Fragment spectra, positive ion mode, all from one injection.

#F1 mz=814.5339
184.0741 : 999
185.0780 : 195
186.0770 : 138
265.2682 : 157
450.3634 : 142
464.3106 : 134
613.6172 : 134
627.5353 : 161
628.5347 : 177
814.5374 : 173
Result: Tentative composition C45H78NNaO8P+. Likely class: Glycerophospholipids. This ion alone may not settle the call. Observed at 8.7 min.

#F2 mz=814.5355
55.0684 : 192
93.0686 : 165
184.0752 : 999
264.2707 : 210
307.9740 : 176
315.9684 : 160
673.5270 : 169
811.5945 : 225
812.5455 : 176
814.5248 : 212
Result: A weak lead: PE 42:9, C47H76NO8P, [M+H]+. Observed at 8.8 min.

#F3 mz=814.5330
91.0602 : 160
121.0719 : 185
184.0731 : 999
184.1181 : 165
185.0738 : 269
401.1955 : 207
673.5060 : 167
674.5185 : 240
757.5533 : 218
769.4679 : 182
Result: Tentative composition C45H78NNaO8P+. This ion alone may not settle the call. Observed at 9.0 min.

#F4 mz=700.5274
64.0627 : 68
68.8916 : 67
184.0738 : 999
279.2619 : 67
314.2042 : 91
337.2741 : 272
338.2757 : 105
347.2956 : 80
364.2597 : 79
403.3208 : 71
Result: Tentative composition C39H75NO7P+. Observed at 9.3 min.
Assigned peaks: 337.2741 C21H37O3+ | 347.2956 C23H39O2+ | 364.2597 C18H39NO4P+ | 403.3208 C26H43O3+

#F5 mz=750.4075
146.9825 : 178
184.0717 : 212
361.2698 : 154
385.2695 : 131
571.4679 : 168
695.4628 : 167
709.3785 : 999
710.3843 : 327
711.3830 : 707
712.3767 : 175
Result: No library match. Formula: undetermined. Observed at 9.5 min.

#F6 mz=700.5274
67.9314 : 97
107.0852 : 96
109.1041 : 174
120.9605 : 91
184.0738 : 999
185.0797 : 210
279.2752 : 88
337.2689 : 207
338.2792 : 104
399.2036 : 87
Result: Tentative composition C39H75NO7P+. Likely class: Glycerophospholipids. Observed at 9.5 min.
Assigned peaks: 107.0852 C8H11+

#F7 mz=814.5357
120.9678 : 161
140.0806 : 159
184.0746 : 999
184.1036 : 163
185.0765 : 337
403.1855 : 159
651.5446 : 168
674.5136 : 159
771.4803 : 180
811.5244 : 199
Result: Tentative composition C45H78NNaO8P+. This ion alone may not settle the call. Observed at 9.7 min.
Assigned peaks: 120.9678 C2H2O4P+ | 651.5446 C40H76O4P+ loss of C5H2NNaO4 | 771.4803 C42H71NNaO8P+•

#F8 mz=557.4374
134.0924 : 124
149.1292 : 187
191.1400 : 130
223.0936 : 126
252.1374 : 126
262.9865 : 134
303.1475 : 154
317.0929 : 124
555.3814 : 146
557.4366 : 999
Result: Tentative composition C30H62NaO7+. This ion alone may not settle the call. Observed at 10.2 min.

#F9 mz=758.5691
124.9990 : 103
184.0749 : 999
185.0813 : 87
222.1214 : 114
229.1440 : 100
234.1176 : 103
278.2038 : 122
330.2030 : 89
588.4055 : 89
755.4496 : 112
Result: Likely formula C42H80NO8P ([M+H]+, ion C42H81NO8P+). Likely class: Glycerophospholipids. Observed at 11.6 min.
Assigned peaks: 124.9990 C2H6O4P+ | 185.0813 C9H13O4+ | 229.1440 C12H21O4+ | 330.2030 C13H33NO6P+ | 588.4055 C31H59NO7P+ loss of C11H22O

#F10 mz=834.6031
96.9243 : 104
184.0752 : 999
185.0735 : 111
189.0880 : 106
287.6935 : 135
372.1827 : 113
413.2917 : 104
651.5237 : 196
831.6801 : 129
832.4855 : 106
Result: Tentative composition C48H85NO8P+. This scan alone may not settle the call. Observed at 12.1 min.
Assigned peaks: 372.1827 C21H26NO5+

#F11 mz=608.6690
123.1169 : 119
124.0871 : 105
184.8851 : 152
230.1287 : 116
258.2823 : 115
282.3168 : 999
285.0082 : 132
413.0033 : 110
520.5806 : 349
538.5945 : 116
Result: Tentative composition C41H86NO+. Observed at 12.4 min.
Assigned peaks: 123.1169 C9H15+ | 282.3168 C19H40N+ | 520.5806 C36H74N+ loss of C5H12O | 538.5945 C36H76NO+ loss of C5H10

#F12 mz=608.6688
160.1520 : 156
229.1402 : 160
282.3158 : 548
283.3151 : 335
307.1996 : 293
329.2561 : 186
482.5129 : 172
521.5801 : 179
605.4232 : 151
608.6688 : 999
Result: Tentative composition C41H86NO+. This scan alone may not settle the call. Much of the strong signal is not assigned to this ion. Observed at 12.5 min.

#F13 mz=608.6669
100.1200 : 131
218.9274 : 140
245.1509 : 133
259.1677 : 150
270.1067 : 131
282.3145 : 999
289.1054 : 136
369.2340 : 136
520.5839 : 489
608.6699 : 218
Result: Tentative composition C41H86NO+. This scan alone may not settle the call. Much of the strong signal is not assigned to this ion. Observed at 12.7 min.

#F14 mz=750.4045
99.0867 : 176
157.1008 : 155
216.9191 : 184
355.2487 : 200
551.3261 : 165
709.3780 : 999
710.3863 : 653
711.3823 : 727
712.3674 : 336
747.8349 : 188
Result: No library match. Formula: undetermined. Low-mass fragments fit 157.1008 C12H13+. Observed at 12.9 min.

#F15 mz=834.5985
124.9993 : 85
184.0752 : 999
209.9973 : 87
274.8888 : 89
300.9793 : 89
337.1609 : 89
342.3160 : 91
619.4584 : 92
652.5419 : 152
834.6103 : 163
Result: Probably PC 40:6, C48H84NO8P, as [M+H]+. Observed at 13.1 min.
Assigned peaks: 124.9993 C2H6O4P+ | 342.3160 C24H40N+ | 834.6103 C48H85NO8P+ (precursor)

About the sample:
MS platform: maXis
This injection: run type: blank; method: extraction methanol-water (1:1); C18 positive ESI
Dataset: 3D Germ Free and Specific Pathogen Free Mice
Keywords: mouse
Repository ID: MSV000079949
